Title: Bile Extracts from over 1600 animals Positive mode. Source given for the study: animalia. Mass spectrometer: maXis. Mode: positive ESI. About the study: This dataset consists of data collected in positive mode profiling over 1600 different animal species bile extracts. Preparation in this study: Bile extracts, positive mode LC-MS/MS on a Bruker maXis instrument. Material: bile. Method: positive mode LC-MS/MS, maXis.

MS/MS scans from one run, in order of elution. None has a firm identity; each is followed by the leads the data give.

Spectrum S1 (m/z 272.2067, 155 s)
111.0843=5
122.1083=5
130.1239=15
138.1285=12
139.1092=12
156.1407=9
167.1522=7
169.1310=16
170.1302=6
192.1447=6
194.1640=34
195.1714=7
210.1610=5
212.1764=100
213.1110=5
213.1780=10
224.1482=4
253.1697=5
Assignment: Fragments with one fitting formula: 138.1285 C9H16N+, 130.1239 C7H16NO+.

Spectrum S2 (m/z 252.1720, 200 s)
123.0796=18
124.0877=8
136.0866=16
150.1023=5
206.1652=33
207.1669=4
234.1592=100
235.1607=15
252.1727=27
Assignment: Peaks explained: 234.1592 C13H20N3O+, 206.1652 C12H20N3+. C13H22N3O2+; most likely C13H21N3O2 as [M+H]+. No structure assigned. Estimated probability 0.89.

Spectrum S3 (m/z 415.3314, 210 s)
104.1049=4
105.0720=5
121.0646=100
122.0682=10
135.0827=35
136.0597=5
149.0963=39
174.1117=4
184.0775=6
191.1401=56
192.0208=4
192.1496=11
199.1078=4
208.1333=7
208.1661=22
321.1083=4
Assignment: Best ion formula, uncertain: C26H43N2O2+. Estimated probability 0.54.

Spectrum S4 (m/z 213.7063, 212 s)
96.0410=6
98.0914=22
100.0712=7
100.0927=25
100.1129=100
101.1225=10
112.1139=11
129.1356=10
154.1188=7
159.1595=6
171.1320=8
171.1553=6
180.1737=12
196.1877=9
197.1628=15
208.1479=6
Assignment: Not annotated.

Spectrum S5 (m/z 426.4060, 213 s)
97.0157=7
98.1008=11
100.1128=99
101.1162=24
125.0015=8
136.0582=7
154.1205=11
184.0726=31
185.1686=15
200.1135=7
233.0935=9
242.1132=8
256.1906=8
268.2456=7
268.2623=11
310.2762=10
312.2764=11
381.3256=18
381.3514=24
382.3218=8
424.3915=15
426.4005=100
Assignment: Neutral losses: C2H7N to 381.3514. Fragments with one fitting formula: 100.1128 C6H14N+.

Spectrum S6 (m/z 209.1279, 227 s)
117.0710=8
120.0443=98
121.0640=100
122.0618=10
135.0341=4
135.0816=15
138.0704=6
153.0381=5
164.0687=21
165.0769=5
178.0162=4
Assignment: Best ion formula, uncertain: C11H17N2O2+. Estimated probability 0.69.

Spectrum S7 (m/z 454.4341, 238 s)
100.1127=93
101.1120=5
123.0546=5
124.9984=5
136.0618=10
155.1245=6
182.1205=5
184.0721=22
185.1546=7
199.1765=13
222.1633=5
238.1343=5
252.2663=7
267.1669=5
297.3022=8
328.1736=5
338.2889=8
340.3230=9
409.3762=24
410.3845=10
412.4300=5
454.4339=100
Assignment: Neutral losses: C2H7N to 409.3762. Fragments with one fitting formula: 100.1127 C6H14N+.

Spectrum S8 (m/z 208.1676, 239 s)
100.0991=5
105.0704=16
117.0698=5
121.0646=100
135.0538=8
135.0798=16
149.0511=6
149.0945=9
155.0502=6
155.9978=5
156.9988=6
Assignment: Formula candidates: C13H22NO+ (score 0.24, explains 47%).

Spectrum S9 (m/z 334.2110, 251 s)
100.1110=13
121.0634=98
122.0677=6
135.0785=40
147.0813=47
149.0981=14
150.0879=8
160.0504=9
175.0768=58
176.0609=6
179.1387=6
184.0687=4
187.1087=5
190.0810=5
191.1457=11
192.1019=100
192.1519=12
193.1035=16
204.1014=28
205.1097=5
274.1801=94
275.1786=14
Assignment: Fragments with one fitting formula: 100.1110 C6H14N+. Formula candidates: C18H28N3O3+ (score 0.43, explains 82%).

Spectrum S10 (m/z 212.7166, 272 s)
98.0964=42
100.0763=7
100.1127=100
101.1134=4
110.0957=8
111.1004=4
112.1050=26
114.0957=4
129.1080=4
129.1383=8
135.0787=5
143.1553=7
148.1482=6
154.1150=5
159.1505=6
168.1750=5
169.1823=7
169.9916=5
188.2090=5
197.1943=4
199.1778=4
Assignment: Unassigned.

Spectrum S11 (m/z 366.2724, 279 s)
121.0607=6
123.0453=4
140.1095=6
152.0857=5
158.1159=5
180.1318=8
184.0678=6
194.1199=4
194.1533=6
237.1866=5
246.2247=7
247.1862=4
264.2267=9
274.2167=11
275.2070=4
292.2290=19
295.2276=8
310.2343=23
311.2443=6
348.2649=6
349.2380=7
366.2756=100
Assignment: Neutral losses: H2O to 348.2649.

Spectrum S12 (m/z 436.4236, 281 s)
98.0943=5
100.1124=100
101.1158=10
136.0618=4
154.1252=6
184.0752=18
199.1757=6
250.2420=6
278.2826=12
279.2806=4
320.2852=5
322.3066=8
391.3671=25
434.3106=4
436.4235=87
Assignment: Neutral losses: C2H7N to 391.3671. Fragments with one fitting formula: 100.1124 C6H14N+. Formula candidates: C27H54N3O+ (score 0.18, explains 63%).

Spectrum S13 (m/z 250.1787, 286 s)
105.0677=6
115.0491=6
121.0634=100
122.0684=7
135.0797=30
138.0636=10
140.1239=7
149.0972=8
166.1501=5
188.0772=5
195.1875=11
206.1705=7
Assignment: Best ion formula, uncertain: C15H24NO2+. Estimated probability 0.71.

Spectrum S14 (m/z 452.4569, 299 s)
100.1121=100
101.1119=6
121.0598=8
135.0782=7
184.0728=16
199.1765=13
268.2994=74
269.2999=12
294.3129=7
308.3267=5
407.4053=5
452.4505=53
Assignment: Fragments with one fitting formula: 100.1121 C6H14N+. Formula candidates: C28H58N3O+ (score 0.22, explains 45%).

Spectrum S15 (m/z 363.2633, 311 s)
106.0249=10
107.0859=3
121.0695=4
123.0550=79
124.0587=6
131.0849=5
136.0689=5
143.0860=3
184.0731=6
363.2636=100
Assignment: Peaks explained: 131.0849 C10H11+, 123.0550 C6H7N2O+, 107.0859 C8H11+. Best ion formula, uncertain: C21H35N2O3+. Estimated probability 0.52.

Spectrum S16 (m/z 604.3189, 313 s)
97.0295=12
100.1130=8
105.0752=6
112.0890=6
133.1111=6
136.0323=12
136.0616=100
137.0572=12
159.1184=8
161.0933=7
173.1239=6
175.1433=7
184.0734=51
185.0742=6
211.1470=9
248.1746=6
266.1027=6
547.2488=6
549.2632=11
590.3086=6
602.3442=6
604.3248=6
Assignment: Fragments with one fitting formula: 100.1130 C6H14N+, 97.0295 C5H5O2+.

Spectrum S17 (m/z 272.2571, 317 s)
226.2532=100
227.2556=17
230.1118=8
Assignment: Neutral losses: CH2O2 to 226.2532. Formula candidates: C16H34NO2+ (score 0.42, explains 34%).

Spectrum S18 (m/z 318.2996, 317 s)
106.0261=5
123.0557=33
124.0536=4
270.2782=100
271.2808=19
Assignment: Best ion formula, uncertain: C18H40NO3+. Estimated probability 0.84.

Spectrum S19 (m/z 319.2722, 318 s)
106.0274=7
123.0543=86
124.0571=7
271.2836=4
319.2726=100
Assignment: Best ion formula, uncertain: C20H35N2O+. Estimated probability 0.72.

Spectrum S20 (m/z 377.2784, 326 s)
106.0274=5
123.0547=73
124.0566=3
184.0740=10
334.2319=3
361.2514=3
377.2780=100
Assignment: Best ion formula, uncertain: C22H37N2O3+. Estimated probability 0.53.

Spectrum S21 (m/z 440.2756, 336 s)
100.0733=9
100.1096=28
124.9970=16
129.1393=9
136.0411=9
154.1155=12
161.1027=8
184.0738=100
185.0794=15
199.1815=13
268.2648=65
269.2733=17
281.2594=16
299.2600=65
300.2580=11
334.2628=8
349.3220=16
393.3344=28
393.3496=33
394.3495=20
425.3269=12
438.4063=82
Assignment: Neutral losses: C2H8NO4P to 299.2600. Best ion formula, uncertain: C20H43NO7P+.

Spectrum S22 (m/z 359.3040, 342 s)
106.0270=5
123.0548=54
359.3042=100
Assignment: Formula candidates: C23H39N2O+ (score 0.54, explains 59%). Top candidate: [M+H]+ of C23H38N2O.
